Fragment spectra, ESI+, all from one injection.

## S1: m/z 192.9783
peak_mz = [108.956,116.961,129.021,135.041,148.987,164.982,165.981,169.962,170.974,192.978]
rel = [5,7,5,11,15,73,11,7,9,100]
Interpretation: Reads as inorganic or metal-containing ion. tR 897 s.

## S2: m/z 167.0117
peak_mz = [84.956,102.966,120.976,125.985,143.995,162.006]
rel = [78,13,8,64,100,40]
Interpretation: Reads as inorganic or metal-containing ion. tR 889 s.

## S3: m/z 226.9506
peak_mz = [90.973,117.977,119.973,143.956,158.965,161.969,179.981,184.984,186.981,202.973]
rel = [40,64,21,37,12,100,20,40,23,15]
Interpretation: Reads as inorganic or metal-containing ion. tR 880 s.

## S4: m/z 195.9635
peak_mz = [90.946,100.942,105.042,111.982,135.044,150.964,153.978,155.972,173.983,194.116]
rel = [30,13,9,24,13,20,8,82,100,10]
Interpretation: Reads as inorganic or metal-containing ion. tR 900 s.

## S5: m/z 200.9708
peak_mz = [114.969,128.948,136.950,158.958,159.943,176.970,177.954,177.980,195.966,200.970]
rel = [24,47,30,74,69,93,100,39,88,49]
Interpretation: Reads as inorganic or metal-containing ion. tR 891 s.

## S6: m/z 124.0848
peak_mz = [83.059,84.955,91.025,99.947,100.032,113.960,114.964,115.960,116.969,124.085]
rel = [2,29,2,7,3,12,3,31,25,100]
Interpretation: Reads as inorganic or metal-containing ion. tR 883 s.

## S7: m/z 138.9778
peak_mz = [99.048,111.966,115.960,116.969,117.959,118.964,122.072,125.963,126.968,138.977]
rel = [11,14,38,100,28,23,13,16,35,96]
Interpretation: Reads as inorganic or metal-containing ion. tR 881 s.

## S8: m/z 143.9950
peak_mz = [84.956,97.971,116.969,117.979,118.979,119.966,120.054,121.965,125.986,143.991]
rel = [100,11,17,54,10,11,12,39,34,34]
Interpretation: Reads as inorganic or metal-containing ion. tR 887 s.

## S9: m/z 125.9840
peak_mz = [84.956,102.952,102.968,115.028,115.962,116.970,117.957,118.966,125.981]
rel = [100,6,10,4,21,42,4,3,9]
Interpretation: Reads as inorganic or metal-containing ion. tR 884 s.

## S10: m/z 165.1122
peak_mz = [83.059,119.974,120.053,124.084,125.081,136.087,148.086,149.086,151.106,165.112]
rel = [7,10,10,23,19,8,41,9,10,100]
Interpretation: Neutral losses: NH3 to 148.086. Small ions: 148.086 C8H10N3+. tR 876 s.

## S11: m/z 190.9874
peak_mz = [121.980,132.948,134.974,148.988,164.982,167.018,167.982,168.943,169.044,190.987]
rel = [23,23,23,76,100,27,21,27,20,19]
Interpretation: Reads as inorganic or metal-containing ion. tR 901 s.

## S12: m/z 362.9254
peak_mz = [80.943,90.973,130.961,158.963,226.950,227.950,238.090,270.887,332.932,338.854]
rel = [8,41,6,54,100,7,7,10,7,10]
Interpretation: Reads as inorganic or metal-containing ion. tR 879 s.

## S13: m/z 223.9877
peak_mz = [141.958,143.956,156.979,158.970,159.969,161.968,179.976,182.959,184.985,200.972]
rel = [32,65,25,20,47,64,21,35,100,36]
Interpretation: Reads as inorganic or metal-containing ion. tR 882 s.

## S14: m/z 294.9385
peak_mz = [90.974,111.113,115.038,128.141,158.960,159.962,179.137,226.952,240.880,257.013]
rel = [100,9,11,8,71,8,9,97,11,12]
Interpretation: Reads as salt cluster ion (C4O4F6Na3+). tR 879 s.

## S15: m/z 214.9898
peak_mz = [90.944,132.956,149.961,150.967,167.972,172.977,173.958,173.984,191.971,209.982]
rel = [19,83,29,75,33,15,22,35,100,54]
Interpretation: Reads as inorganic or metal-containing ion. tR 901 s.

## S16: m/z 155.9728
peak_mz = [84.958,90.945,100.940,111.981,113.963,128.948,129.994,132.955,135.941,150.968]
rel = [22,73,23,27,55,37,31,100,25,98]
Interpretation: Reads as inorganic or metal-containing ion. tR 898 s.

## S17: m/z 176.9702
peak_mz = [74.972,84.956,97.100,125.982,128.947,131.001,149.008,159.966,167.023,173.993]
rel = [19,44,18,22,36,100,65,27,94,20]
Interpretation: Reads as inorganic or metal-containing ion. tR 891 s.

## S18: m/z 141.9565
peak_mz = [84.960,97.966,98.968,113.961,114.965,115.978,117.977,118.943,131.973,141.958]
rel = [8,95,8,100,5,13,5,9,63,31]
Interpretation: Reads as inorganic or metal-containing ion. tR 892 s.

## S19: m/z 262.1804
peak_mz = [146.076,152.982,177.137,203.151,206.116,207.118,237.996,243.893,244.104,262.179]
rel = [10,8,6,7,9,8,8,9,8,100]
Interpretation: Best ion formula, uncertain: C16H24NO2+. A better scan would help confirm this. tR 873 s.

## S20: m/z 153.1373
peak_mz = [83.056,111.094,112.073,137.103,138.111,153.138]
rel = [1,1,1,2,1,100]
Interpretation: Composition C9H17N2+; not identified further. A better scan would help confirm this. tR 877 s.

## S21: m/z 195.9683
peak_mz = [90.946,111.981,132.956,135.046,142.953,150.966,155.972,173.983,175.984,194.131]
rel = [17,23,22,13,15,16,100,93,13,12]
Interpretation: Reads as inorganic or metal-containing ion. tR 901 s.

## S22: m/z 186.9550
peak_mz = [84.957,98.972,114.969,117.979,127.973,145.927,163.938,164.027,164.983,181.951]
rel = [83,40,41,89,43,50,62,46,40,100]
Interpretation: Reads as inorganic or metal-containing ion. tR 898 s.

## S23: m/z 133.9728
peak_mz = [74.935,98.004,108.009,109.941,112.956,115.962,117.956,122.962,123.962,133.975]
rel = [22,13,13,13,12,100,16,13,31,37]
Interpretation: Neutral losses: H2O to 115.962. C3H4NOS2+; most likely C3H3NOS2 as [M+H]+. No structure assigned. tR 883 s.

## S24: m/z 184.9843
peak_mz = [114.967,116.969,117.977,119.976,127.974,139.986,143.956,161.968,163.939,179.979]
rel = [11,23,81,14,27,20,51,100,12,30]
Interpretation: Reads as inorganic or metal-containing ion. tR 884 s.

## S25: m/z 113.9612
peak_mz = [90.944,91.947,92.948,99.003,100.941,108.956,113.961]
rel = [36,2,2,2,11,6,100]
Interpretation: Reads as inorganic or metal-containing ion. A better scan would help confirm this. tR 894 s.

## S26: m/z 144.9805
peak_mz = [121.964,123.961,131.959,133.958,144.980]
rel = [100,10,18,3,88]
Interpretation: Reads as inorganic or metal-containing ion. tR 873 s.

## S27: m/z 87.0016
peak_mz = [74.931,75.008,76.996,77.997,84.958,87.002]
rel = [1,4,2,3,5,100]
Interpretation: Reads as inorganic or metal-containing ion. A better scan would help confirm this. tR 897 s.

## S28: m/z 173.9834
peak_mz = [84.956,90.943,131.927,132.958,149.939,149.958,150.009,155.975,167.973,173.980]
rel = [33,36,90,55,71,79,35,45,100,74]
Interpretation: Reads as inorganic or metal-containing ion. tR 897 s.

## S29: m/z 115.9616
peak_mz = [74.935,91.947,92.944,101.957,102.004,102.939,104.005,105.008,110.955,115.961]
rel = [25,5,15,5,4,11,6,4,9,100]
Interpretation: Reads as inorganic or metal-containing ion. tR 883 s.

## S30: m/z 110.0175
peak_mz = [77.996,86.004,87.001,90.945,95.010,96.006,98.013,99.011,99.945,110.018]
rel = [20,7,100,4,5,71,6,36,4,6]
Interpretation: Reads as magnesium adduct ion (MgC2H7O2Na+). tR 895 s.

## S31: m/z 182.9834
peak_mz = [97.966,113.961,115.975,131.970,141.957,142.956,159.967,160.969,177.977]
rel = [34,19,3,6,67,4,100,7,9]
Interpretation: Reads as inorganic or metal-containing ion. tR 893 s.

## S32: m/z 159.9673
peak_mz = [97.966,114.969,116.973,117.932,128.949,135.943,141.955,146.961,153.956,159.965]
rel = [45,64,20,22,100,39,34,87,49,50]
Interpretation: Reads as inorganic or metal-containing ion. tR 891 s.

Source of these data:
Species: Mus musculus
Mass spectrometer: maXis
Genotype: Iga knockout
Extract: ethanol-water (9:1)
Treatment: high-fat diet
Material: feces
Strain: C57Bl/6
Health: NASH, HCC, no IgA
Method: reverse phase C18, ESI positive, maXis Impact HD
Antibiotics: none
Time: 11 months
Dataset: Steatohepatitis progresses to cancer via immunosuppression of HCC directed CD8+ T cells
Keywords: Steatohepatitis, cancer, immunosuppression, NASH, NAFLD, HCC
